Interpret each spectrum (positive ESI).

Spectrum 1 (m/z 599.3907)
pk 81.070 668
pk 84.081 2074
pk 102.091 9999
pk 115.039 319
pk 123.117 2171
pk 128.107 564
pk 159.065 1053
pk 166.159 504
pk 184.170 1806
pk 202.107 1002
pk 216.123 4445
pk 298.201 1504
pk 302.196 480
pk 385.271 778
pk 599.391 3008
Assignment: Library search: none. Candidate ion formulas, none certain: C31H55N2O9+ 0.09. Fragments with one fitting formula: 166.159 C11H20N+, 123.117 C9H15+, 84.081 C5H10N+, 81.070 C6H9+. Commonly read as 84.081 (lysine or pipecolate immonium), though other structures fit. It comes off at 2.2 min.

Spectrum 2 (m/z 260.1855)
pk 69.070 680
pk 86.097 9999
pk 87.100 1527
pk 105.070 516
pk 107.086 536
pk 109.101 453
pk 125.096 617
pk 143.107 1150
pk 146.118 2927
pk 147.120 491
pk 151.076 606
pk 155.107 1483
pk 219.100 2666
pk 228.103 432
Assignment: Main product ions: 155.107 C9H15O2+, 146.118 C7H16NO2+, 86.097 C5H12N+. Best ion formula, uncertain: C13H26NO4+. Class: Carboxylic acids and derivatives. It comes off at 2.2 min.

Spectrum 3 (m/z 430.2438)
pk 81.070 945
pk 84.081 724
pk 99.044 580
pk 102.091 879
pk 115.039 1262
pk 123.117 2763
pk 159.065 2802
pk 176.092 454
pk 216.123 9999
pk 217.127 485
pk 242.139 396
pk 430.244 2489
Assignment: Likely COC(=O)CCC(=O)OCCN1C(C)(C)CC(OC(=O)CCC(=O)OC)CC1(C)C (C21H35NO8, [M+H]+). Class: Carboxylic acids and derivatives. It comes off at 2.2 min.
Candidates for C21H35NO8 [M+H]+, with the chance of each: COC(=O)CCC(=O)OCCN1C(C)(C)CC(OC(=O)CCC(=O)OC)CC1(C)C, p=78%; not listed, p=22%

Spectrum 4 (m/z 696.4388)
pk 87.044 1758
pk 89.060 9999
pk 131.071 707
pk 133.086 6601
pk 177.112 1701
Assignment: Peaks explained: 177.112 C8H17O4+, 133.086 C6H13O3+, 89.060 C4H9O2+, 87.044 C4H7O2+. Likely HO-PEG15-OH, OCCOCCOCCOCCOCCOCCOCCOCCOCCOCCOCCOCCOCCOCCOCCO (C30H62O16, [M+NH4]+). Class: Organooxygen compounds. It comes off at 2.3 min.
Candidates for C30H62O16 [M+NH4]+, with the chance of each: HO-PEG15-OH, OCCOCCOCCOCCOCCOCCOCCOCCOCCOCCOCCOCCOCCOCCOCCO, p=89%; not listed, p=11%

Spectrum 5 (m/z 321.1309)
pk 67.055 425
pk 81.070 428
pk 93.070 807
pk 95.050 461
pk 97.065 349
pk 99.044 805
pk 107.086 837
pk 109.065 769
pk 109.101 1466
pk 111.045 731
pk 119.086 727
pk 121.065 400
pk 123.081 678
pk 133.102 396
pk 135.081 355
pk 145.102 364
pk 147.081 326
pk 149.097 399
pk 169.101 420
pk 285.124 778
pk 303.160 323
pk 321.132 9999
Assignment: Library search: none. No confident formula. Fragments with one fitting formula: 109.101 C8H13+, 109.065 C7H9O+, 107.086 C8H11+, 99.044 C5H7O2+, 93.070 C7H9+. It comes off at 2.3 min.

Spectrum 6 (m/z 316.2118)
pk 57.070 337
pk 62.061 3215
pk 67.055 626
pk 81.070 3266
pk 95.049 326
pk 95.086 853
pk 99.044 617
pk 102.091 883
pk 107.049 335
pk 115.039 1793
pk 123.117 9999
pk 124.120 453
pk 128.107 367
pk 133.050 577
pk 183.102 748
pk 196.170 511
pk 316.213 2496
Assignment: Fragments: 123.117 C9H15+, 81.070 C6H9+, 62.061 C2H8NO+. Likely formula C16H29NO5 ([M+H]+, ion C16H30NO5+). Class: Fatty Acyls. It comes off at 2.3 min.
Candidates for C16H29NO5 [M+H]+, with the chance of each: COC(=O)CCC(=O)OC1CC(C)(C)N(CCO)C(C)(C)C1 (in silico), p=16%; COC(=O)CCC(=O)OCCN1C(C)(C)CC(O)CC1(C)C, p=6%; not listed, p=78%

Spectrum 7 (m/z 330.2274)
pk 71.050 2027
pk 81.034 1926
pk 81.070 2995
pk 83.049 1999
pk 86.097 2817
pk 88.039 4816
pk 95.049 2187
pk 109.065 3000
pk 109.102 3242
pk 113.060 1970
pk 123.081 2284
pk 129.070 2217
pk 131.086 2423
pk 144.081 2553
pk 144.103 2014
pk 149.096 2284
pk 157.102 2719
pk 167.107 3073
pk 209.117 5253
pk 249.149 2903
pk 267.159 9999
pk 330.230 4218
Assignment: Fragments: 267.159 C15H23O4+, 109.102 C8H13+, 88.039 C3H6NO2+. Best ion formula, uncertain: C17H32NO5+. It comes off at 2.3 min.

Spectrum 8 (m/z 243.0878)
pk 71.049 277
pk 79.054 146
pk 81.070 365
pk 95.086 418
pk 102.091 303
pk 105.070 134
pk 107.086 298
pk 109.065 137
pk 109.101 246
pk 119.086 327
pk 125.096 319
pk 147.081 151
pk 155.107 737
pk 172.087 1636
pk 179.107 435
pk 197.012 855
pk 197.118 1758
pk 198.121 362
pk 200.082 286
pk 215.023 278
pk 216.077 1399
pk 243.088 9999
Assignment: Peaks explained: 216.077 C11H10N3O2+, 200.082 C11H10N3O+, 172.087 C10H10N3+, 119.086 C9H11+. Best ion formula, uncertain: C12H11N4O2+. It comes off at 2.3 min.

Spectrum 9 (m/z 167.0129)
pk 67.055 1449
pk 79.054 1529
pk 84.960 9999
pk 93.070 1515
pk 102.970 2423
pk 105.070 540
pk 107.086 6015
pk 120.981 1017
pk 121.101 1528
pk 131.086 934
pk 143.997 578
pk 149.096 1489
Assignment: Likely calcium adduct ion: CaC5H7N2O2+. This scan alone may not settle the call. It comes off at 2.4 min.

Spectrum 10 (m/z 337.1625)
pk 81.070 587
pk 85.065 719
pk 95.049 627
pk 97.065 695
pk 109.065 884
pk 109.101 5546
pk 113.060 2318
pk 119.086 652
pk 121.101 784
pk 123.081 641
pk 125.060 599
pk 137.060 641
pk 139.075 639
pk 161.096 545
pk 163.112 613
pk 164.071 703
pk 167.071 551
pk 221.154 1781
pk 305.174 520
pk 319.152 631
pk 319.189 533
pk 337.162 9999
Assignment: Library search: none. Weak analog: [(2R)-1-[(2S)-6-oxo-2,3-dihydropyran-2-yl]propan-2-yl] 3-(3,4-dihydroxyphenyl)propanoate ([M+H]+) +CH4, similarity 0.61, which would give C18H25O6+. Candidate ion formulas, none certain: C18H25O6+ 0.72. The first would be C18H24O6 as [M+H]+. Under C18H25O6+: fragments: 221.154 C14H21O2+, 113.060 C6H9O2+, 109.101 C8H13+. Neutral losses: H2O to 319.152. It comes off at 2.4 min.

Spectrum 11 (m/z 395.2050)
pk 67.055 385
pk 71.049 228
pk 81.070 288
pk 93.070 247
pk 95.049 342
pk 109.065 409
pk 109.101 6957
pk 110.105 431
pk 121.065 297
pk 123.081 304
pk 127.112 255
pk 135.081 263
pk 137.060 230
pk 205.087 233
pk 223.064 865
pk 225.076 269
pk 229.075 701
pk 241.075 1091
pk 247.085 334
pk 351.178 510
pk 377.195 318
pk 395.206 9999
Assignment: Best ion formula, uncertain: C21H31O7+. This scan alone may not settle the call. It comes off at 2.4 min.

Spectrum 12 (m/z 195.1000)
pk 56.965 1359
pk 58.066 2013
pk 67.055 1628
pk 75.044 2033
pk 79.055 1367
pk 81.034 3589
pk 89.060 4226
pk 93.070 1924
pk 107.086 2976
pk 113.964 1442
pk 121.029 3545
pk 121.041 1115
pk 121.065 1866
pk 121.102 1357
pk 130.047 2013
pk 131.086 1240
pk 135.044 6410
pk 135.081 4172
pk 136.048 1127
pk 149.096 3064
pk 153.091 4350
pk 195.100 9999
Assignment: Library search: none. No confident formula. Fragments with one fitting formula: 107.086 C8H11+, 93.070 C7H9+, 89.060 C4H9O2+, 75.044 C3H7O2+, 58.066 C3H8N+. Commonly read as 89.060 (polyethylene glycol unit), though other structures fit. It comes off at 2.4 min.

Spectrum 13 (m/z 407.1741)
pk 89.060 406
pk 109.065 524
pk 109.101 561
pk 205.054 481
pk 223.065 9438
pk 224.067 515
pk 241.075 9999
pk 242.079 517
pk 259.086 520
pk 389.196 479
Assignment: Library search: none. Candidate ion formulas, none certain: C19H27N4O4S+ 0.12. Fragments with one fitting formula: 109.101 C8H13+. It comes off at 2.4 min.

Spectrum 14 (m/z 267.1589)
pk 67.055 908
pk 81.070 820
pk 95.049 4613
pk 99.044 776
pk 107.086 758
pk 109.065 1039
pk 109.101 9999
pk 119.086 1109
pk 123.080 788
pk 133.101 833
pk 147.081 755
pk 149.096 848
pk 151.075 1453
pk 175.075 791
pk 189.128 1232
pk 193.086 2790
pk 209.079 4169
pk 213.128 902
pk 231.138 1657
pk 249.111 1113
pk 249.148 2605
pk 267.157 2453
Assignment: Fragments: 249.148 C15H21O3+, 231.138 C15H19O2+, 193.086 C11H13O3+, 151.075 C9H11O2+, 109.101 C8H13+, 95.049 C6H7O+. Likely formula C15H22O4 ([M+H]+, ion C15H23O4+). It comes off at 2.4 min.

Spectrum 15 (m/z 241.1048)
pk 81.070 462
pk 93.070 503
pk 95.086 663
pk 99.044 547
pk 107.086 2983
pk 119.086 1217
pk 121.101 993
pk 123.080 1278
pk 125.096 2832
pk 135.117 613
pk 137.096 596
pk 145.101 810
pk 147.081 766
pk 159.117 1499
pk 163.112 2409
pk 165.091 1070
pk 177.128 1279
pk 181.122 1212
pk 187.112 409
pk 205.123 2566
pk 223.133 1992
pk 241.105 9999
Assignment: Best ion formula, uncertain: C10H18NaO5+. It comes off at 2.4 min.

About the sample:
Source given for the study: environmental samples
Instrument: Q Exactive
Study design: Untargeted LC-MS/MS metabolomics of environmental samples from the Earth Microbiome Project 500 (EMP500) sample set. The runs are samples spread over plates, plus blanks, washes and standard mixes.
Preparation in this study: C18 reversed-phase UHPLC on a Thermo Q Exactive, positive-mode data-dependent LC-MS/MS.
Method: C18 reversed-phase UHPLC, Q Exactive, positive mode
Project: EMP 500 Metabolomics
Keywords: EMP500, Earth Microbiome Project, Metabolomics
